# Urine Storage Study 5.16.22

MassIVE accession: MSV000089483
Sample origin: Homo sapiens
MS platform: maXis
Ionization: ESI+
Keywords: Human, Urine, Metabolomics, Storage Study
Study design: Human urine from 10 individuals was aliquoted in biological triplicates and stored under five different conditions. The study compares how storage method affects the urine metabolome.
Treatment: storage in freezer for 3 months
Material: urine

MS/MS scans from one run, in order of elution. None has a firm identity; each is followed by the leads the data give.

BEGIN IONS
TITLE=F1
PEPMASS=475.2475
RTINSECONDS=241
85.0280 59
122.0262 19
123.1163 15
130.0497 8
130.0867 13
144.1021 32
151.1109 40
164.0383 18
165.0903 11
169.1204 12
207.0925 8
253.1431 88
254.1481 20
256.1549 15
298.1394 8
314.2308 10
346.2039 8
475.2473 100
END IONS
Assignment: Ion C22H39N2O7S+, likely [M+H]+ of C22H38N2O7S; structure open.
Annotated peaks: 85.0280 C4H5O2+; 122.0262 C3H8NO2S+; 123.1163 C9H15+; 130.0497 C5H8NO3+; 151.1109 C10H15O+; 164.0383 C8H8N2S+•; 165.0903 C10H13O2+; 169.1204 C10H17O2+; 253.1431 C14H21O4+; 256.1549 C16H20N2O+•; 314.2308 C17H32NO4+ (C5H7NO3S lost); 346.2039 C17H32NO4S+ (C5H7NO3 lost); 475.2473 precursor
Possible structures for C22H38N2O7S [M+H]+ (probability): CCCCCC=CC(CC(=O)OC(CC(=O)[O-])C[N+](C)(C)C)SCC(NC(C)=O)C(=O)O (in silico) (0.17); other (0.83)

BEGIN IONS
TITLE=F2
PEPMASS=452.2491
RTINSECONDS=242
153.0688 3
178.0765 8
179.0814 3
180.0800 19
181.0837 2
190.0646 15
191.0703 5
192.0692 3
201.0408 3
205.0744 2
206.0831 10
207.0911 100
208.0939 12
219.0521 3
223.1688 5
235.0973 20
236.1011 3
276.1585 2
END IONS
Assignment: The ion is C20H38NO10+. A better scan would help confirm this. Much of the strong signal is not assigned to this ion.

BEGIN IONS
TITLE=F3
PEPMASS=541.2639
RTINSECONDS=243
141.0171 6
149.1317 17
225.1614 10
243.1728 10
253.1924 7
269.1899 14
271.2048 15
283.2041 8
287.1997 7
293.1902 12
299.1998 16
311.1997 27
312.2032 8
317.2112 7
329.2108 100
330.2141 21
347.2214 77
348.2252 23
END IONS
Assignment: [M+H]+ of C27H40O11; a weak lead is CC12CCC(OC3OC(C(=O)O)C(O)C(O)C3O)CC1CCC1C2C(=O)CC2(C)C1CCC2(O)C(=O)CO or something close to it. Likely class: Steroids and steroid derivatives.
Annotated peaks: 141.0171 C6H5O4+; 149.1317 C11H17+; 225.1614 C17H21+; 243.1728 C17H23O+; 253.1924 C19H25+; 269.1899 C19H25O+; 271.2048 C19H27O+; 283.2041 C20H27O+; 287.1997 C19H27O2+; 299.1998 C20H27O2+; 311.1997 C21H27O2+; 329.2108 C21H29O3+; 347.2214 C21H31O4+ (C6H10O7 lost)
Possible structures for C27H40O11 [M+H]+ (probability): CC12CCC(OC3OC(C(=O)O)C(O)C(O)C3O)CC1CCC1C2C(=O)CC2(C)C1CCC2(O)C(=O)CO (0.33); CC12CCC(O)CC1CCC1C2C(=O)CC2(C)C1CCC2(O)C(=O)COC1OC(C(=O)O)C(O)C(O)C1O (0.23); other (0.44)

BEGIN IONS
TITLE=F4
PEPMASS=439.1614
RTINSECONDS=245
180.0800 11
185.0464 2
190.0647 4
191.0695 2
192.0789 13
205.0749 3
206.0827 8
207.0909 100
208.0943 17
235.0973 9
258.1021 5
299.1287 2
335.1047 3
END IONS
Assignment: [M+H]+ of C22H23ClN6O2; a weak lead is CC(O)CCc1nc(Cl)c(CO)n1Cc1ccc(-c2ccccc2-c2nn[nH]n2)cc1 or something close to it.
Annotated peaks: 180.0800 C13H10N+; 190.0647 C14H8N+; 192.0789 C14H10N+; 207.0909 C14H11N2+
Possible structures for C22H23ClN6O2 [M+H]+ (probability): CC(O)CCc1nc(Cl)c(CO)n1Cc1ccc(-c2ccccc2-c2nn[nH]n2)cc1 (0.41); CCCC(O)c1nc(Cl)c(CO)n1Cc1ccc(-c2ccccc2-c2nn[nH]n2)cc1 (0.06); other (0.53)

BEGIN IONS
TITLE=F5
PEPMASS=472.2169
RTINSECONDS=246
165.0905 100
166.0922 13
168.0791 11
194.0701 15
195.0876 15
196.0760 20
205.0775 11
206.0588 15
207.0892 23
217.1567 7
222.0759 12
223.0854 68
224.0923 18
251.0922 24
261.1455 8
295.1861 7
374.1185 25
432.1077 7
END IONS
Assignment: The ion is C22H34NO10+. Likely class: Organooxygen compounds. A better scan would help confirm this.
Annotated peaks: 165.0905 C10H13O2+; 168.0791 C12H10N+; 195.0876 C10H13NO3+•; 206.0588 C14H8NO+; 217.1567 C15H21O+; 222.0759 C11H12NO4+; 251.0922 C16H13NO2+•; 261.1455 C16H21O3+; 374.1185 C16H22O10+•

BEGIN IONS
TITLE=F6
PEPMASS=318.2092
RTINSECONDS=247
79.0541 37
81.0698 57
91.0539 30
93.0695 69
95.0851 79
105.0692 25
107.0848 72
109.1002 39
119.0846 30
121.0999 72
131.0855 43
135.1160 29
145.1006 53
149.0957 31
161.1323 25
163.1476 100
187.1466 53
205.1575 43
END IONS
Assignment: Tentative composition C16H32NO3S+.
Annotated peaks: 79.0541 C6H7+; 81.0698 C6H9+; 91.0539 C7H7+; 93.0695 C7H9+; 95.0851 C7H11+; 105.0692 C8H9+; 107.0848 C8H11+; 109.1002 C8H13+; 119.0846 C9H11+ (C7H21NO3S lost); 121.0999 C9H13+ (C7H19NO3S lost); 131.0855 C10H11+ (C6H21NO3S lost); 135.1160 C10H15+ (C6H17NO3S lost); 145.1006 C11H13+ (C5H19NO3S lost); 149.0957 C10H13O+ (C6H19NO2S lost); 161.1323 C12H17+ (C4H15NO3S lost); 163.1476 C12H19+ (C4H13NO3S lost); 187.1466 C14H19+ (C2H13NO3S lost); 205.1575 C14H21O+ (C2H11NO2S lost)

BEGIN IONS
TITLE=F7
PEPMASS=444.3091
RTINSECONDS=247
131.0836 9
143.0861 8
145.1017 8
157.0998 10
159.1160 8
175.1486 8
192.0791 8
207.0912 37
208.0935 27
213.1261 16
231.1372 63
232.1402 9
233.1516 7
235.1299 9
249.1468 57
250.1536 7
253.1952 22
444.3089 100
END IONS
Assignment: Tentative composition C27H42NO4+. A better scan would help confirm this.
Annotated peaks: 157.0998 C12H13+; 159.1160 C12H15+; 192.0791 C14H10N+; 213.1261 C15H17O+; 231.1372 C15H19O2+; 233.1516 C15H21O2+; 249.1468 C15H21O3+ (C12H21NO lost); 250.1536 C15H22O3+•; 444.3089 precursor

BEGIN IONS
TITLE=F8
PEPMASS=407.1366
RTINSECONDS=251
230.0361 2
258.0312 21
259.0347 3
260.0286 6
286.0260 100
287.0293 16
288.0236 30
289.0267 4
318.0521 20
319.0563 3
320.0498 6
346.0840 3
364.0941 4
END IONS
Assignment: C20H23ClN2O5, seen as [M+H]+; assigned to Amlodipine metabolite M9, CCOC(=O)c1c(COCCN)nc(C)c(C(=O)OC)c1-c1ccccc1Cl. Much of the strong signal is not assigned to this ion.

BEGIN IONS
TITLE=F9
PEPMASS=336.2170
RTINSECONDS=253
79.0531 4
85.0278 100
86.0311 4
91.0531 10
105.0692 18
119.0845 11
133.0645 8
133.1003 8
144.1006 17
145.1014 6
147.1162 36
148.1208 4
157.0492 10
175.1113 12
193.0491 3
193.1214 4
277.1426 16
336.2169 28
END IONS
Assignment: Tentatively the lipid CAR 12:4 (C19H29NO4, [M+H]+).
Annotated peaks: 85.0278 C4H5O2+; 91.0531 C7H7+; 105.0692 C8H9+; 119.0845 C9H11+; 133.0645 C9H9O+; 133.1003 C10H13+; 144.1006 C7H14NO2+ (C12H16O2 lost); 147.1162 C11H15+ (C8H15NO4 lost); 157.0492 C7H9O4+ (C12H21N lost); 175.1113 C12H15O+ (C7H15NO3 lost); 277.1426 C16H21O4+ (C3H9N lost); 336.2169 precursor

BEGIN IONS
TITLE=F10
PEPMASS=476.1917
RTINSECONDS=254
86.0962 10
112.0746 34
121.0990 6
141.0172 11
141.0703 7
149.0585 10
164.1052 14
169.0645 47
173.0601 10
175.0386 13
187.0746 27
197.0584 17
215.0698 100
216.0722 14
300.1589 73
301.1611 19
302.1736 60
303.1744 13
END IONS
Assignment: Tentative composition C24H30NO9+.
Annotated peaks: 86.0962 C5H12N+; 112.0746 C6H10NO+; 141.0172 C6H5O4+; 149.0585 C9H9O2+; 164.1052 C10H14NO+; 169.0645 C12H9O+; 175.0386 C10H7O3+; 187.0746 C12H11O2+; 197.0584 C13H9O2+; 215.0698 C13H11O3+; 300.1589 C18H22NO3+ (C6H8O6 lost); 302.1736 C18H24NO3+ (C6H6O6 lost)

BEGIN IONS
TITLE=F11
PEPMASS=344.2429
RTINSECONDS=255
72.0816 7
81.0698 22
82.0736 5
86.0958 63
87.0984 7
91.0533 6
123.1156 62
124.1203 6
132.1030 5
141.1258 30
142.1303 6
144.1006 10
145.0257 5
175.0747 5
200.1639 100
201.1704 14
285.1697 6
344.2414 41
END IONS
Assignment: Tentatively the lipid CAR 11:1;O (C18H33NO5, [M+H]+).
Annotated peaks: 81.0698 C6H9+; 86.0958 C5H12N+; 91.0533 C7H7+; 123.1156 C9H15+; 141.1258 C9H17O+; 144.1006 C7H14NO2+; 175.0747 C11H11O2+ (C7H23NO3 lost); 200.1639 C11H22NO2+ (C7H12O3 lost); 344.2414 precursor

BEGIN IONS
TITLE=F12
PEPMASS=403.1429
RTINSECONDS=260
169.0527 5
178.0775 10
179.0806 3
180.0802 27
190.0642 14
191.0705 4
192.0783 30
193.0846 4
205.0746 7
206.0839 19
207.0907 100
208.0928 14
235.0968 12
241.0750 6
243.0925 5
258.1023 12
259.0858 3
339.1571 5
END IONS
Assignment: Tentative composition C22H20ClN6+.
Annotated peaks: 180.0802 C13H10N+; 190.0642 C14H8N+; 205.0746 C14H9N2+ (C8H11ClN4 lost); 206.0839 C13H15Cl+•; 207.0907 C14H11N2+ (C8H9ClN4 lost); 235.0968 C14H11N4+ (C8H9ClN2 lost); 243.0925 C16H16Cl+ (C6H4N6 lost); 339.1571 C22H19N4+ (HClN2 lost)
Possible structures (probability): CCC=Cc1nc(Cl)c(CO)n1Cc1ccc(-c2ccccc2-c2nn[nH]n2)cc1 as [M+H-H2O]+ (0.16); C#CCCc1nc(Cl)c(C)n1Cc1ccc(-c2ccccc2-c2nn[nH]n2)cc1 as [M+H]+ (in silico) (0.07); other (0.77)

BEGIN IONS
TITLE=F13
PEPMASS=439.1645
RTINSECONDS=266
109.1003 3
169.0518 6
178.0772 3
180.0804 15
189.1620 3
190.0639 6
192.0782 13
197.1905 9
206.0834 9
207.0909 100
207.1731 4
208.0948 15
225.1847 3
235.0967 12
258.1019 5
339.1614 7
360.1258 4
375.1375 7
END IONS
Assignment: [M+H]+ of C22H23ClN6O2; a weak lead is CC(O)CCc1nc(Cl)c(CO)n1Cc1ccc(-c2ccccc2-c2nn[nH]n2)cc1 or something close to it.
Annotated peaks: 169.0518 C8H10ClN2+; 180.0804 C13H10N+; 190.0639 C14H8N+; 192.0782 C8H15ClNO2+; 207.0909 C14H11N2+; 235.0967 C14H11N4+
Possible structures for C22H23ClN6O2 [M+H]+ (probability): CC(O)CCc1nc(Cl)c(CO)n1Cc1ccc(-c2ccccc2-c2nn[nH]n2)cc1 (0.41); CCCC(O)c1nc(Cl)c(CO)n1Cc1ccc(-c2ccccc2-c2nn[nH]n2)cc1 (0.06); other (0.53)

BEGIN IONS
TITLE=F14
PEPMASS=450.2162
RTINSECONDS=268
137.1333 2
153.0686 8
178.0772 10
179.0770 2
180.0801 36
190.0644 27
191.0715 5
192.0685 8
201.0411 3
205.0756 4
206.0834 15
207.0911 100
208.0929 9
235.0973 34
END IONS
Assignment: [M+H]+ of C24H27N5O4; a weak lead is CC(=O)CCC(=O)N(Cc1ccc(-c2ccccc2-c2nn[nH]n2)cc1)C(C(=O)O)C(C)C or something close to it.
Annotated peaks: 153.0686 C12H9+; 180.0801 C13H10N+; 190.0644 C14H8N+; 206.0834 C14H10N2+•; 207.0911 C14H11N2+; 235.0973 C14H11N4+
Possible structures for C24H27N5O4 [M+H]+ (probability): CC(=O)CCC(=O)N(Cc1ccc(-c2ccccc2-c2nn[nH]n2)cc1)C(C(=O)O)C(C)C (0.24); other (0.76)

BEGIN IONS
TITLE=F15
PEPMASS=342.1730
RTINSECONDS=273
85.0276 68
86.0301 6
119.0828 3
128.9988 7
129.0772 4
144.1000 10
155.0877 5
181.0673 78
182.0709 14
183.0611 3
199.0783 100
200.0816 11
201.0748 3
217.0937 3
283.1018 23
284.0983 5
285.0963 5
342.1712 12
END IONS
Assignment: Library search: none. Candidate ion formulas, none certain: C17H28NO4S+ (score 0.44, explains 61%). Low-mass fragments fit 85.0276 C4H5O2+.

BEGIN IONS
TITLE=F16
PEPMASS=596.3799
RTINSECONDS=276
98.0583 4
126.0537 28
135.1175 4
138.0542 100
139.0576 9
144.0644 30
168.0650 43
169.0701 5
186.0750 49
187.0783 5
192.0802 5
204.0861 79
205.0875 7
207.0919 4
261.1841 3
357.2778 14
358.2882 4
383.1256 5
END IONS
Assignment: [M+H]+ of C32H53NO9; a weak lead is CC(=O)NC1C(OC2CC3C4CCC(C(C)CCC(=O)O)C4(C)CCC3C3(C)CCC(O)CC23)OC(CO)C(O)C1O or something close to it. Likely class: Steroids and steroid derivatives.
Annotated peaks: 126.0537 C6H8NO2+; 138.0542 C7H8NO2+; 144.0644 C6H10NO3+; 168.0650 C8H10NO3+; 186.0750 C8H12NO4+; 192.0802 C14H10N+; 204.0861 C8H14NO5+; 357.2778 C24H37O2+
Possible structures for C32H53NO9 [M+H]+ (probability): CC(=O)NC1C(OC2CC3C4CCC(C(C)CCC(=O)O)C4(C)CCC3C3(C)CCC(O)CC23)OC(CO)C(O)C1O (0.11); CC(=O)NC1C(OC2CCC3(C)C(C2)CC(O)C2C3CCC3(C)C(C(C)CCC(=O)O)CCC23)OC(CO)C(O)C1O (0.08); CC(=O)NC1C(OC2CC3CC(O)CCC3(C)C3CCC4(C)C(C(C)CCC(=O)O)CCC4C23)OC(CO)C(O)C1O (0.05); CC(=O)NC1C(OC2CCC3(C)C(CCC4C3CC(O)C3(C)C(C(C)CCC(=O)O)CCC43)C2)OC(CO)C(O)C1O (0.05); CC(=O)NC1C(OC2CCC3(C)C(C2)C(O)CC2C4CCC(C(C)CCC(=O)O)C4(C)CCC23)OC(CO)C(O)C1O (0.04); other (0.67)

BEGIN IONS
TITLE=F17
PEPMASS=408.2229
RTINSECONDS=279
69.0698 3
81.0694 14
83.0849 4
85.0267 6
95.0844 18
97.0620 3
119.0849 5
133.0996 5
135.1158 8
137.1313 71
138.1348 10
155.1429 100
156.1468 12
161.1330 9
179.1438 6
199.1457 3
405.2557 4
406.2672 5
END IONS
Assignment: Ion C18H34NO9+, likely [M+NH4]+ of C18H30O9; structure open.
Annotated peaks: 81.0694 C6H9+; 83.0849 C6H11+; 95.0844 C7H11+; 119.0849 C9H11+; 133.0996 C10H13+; 135.1158 C10H15+; 137.1313 C10H17+; 155.1429 C10H19O+

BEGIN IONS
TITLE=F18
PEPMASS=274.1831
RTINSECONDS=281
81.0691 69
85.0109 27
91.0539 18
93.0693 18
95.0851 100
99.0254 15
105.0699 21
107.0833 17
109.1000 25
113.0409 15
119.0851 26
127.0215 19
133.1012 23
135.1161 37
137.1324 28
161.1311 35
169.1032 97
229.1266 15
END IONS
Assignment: Tentative composition C14H28NO2S+.
Annotated peaks: 81.0691 C6H9+ (C8H19NO2S lost); 85.0109 C4H5S+ (C10H23NO2 lost); 91.0539 C7H7+ (C7H21NO2S lost); 93.0693 C7H9+ (C7H19NO2S lost); 95.0851 C7H11+ (C7H17NO2S lost); 99.0254 C5H7S+ (C9H21NO2 lost); 105.0699 C8H9+ (C6H19NO2S lost); 109.1000 C8H13+ (C6H15NO2S lost); 113.0409 C6H9S+ (C8H19NO2 lost); 119.0851 C9H11+ (C5H17NO2S lost); 133.1012 C10H13+ (C4H15NO2S lost); 135.1161 C10H15+ (C4H13NO2S lost); 137.1324 C10H17+ (C4H11NO2S lost); 161.1311 C12H17+ (C2H11NO2S lost); 169.1032 C10H17S+ (C4H11NO2 lost)

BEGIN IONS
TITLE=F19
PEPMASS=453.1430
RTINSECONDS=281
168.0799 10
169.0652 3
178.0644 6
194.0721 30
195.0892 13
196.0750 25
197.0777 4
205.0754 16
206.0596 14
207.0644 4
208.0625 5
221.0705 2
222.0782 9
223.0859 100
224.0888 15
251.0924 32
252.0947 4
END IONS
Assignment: [M+H]+ of C22H21ClN6O3; a weak lead is CCCCc1nc(Cl)c(C(=O)O)n1Cc1ccc(-c2ccc(O)cc2-c2nn[nH]n2)cc1 or something close to it. Likely class: Benzene and substituted derivatives.
Annotated peaks: 168.0799 C12H10N+; 178.0644 C13H8N+; 194.0721 C11H13ClN+; 196.0750 C13H10NO+; 205.0754 C14H9N2+; 206.0596 C14H8NO+; 208.0625 C10H11ClN3+; 222.0782 C11H13ClN3+
Possible structures for C22H21ClN6O3 [M+H]+ (probability): CCCCc1nc(Cl)c(C(=O)O)n1Cc1ccc(-c2ccccc2-c2nn[nH]n2)c(O)c1 (in silico) (0.09); CCCCc1nc(Cl)c(C(=O)O)n1Cc1ccc(-c2ccc(O)cc2-c2nn[nH]n2)cc1 (0.08); CCCCc1nc(Cl)c(C(=O)O)n1Cc1ccc(-c2cc(O)ccc2-c2nn[nH]n2)cc1 (in silico) (0.04); other (0.79)

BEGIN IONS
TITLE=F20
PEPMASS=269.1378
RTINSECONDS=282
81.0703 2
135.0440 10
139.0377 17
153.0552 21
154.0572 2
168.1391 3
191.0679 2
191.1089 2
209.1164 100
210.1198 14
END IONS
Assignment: [M+H]+ of C14H20O5; best candidate, uncertain: CCCCCc1oc(CCC(=O)O)c(C(=O)O)c1C.
Annotated peaks: 135.0440 C8H7O2+ (C6H14O3 lost); 139.0377 C7H7O3+ (C7H14O2 lost); 209.1164 C12H17O3+ (C2H4O2 lost)
Possible structures for C14H20O5 [M+H]+ (probability): CCCCCc1oc(CCC(=O)O)c(C(=O)O)c1C (0.52); other (0.48)

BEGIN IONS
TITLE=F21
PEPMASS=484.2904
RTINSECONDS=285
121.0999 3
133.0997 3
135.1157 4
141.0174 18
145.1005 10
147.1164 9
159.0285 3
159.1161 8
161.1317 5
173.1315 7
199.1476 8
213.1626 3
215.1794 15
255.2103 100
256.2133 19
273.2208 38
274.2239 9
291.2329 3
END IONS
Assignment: [M+NH4]+ of C25H38O8; probably Androsterone glucuronide, CC12CCC3C(CCC4CC(OC5OC(C(=O)O)C(O)C(O)C5O)CCC43C)C1CCC2=O or a near isomer. Likely class: Steroids and steroid derivatives.
Annotated peaks: 135.1157 C10H15+; 141.0174 C6H5O4+; 145.1005 C11H13+; 147.1164 C11H15+; 159.1161 C12H15+; 161.1317 C12H17+; 173.1315 C13H17+; 199.1476 C15H19+; 255.2103 C19H27+; 273.2208 C19H29O+
Possible structures for C25H38O8 [M+NH4]+ (probability): Androsterone glucuronide, CC12CCC3C(CCC4CC(OC5OC(C(=O)O)C(O)C(O)C5O)CCC43C)C1CCC2=O (0.75); 5alpha-dihydrotestosterone 17-O-(beta-glucuronate), CC12CCC(=O)CC1CCC1C2CCC2(C)C(OC3OC(C(=O)O)C(O)C(O)C3O)CCC12 (0.05); other (0.20)

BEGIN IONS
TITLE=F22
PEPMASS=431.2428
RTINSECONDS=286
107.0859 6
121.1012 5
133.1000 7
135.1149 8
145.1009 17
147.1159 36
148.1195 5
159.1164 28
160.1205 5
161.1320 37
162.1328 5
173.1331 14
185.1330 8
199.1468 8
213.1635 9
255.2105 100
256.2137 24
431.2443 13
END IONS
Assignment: [M+H-2H2O]+ of C25H38O8; probably Androsterone glucuronide, CC12CCC3C(CCC4CC(OC5OC(C(=O)O)C(O)C(O)C5O)CCC43C)C1CCC2=O or a near isomer. Likely class: Steroids and steroid derivatives.
Annotated peaks: 121.1012 C9H13+; 133.1000 C10H13+; 145.1009 C11H13+; 147.1159 C11H15+; 159.1164 C12H15+; 161.1320 C12H17+; 199.1468 C15H19+; 213.1635 C16H21+; 255.2105 C19H27+ (C6H8O6 lost); 431.2443 precursor
Possible structures for C25H38O8 [M+H-2H2O]+ (probability): Androsterone glucuronide, CC12CCC3C(CCC4CC(OC5OC(C(=O)O)C(O)C(O)C5O)CCC43C)C1CCC2=O (0.82); 5alpha-dihydrotestosterone 17-O-(beta-glucuronate), CC12CCC(=O)CC1CCC1C2CCC2(C)C(OC3OC(C(=O)O)C(O)C(O)C3O)CCC12 (0.06); other (0.12)

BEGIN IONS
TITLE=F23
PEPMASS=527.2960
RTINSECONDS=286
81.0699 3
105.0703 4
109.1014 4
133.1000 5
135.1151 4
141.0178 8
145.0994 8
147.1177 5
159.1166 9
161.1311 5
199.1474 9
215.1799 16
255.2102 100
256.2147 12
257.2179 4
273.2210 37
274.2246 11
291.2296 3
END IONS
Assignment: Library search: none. No formula scored well. Low-mass fragments fit 159.1166 C12H15+, 145.0994 C11H13+, 141.0178 C6H5O4+.

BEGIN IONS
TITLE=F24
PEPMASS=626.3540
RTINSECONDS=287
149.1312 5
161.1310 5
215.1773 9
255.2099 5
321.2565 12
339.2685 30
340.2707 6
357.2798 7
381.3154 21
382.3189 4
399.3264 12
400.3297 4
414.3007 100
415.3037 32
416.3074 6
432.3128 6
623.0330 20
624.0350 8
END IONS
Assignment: Tentative composition C32H52NO11+. A better scan would help confirm this.

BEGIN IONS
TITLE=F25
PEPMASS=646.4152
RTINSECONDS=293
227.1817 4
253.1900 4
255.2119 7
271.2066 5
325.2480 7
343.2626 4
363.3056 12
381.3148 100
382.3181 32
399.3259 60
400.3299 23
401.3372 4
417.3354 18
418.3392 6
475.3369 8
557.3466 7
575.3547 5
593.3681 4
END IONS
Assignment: Tentative composition C33H60NO11+.
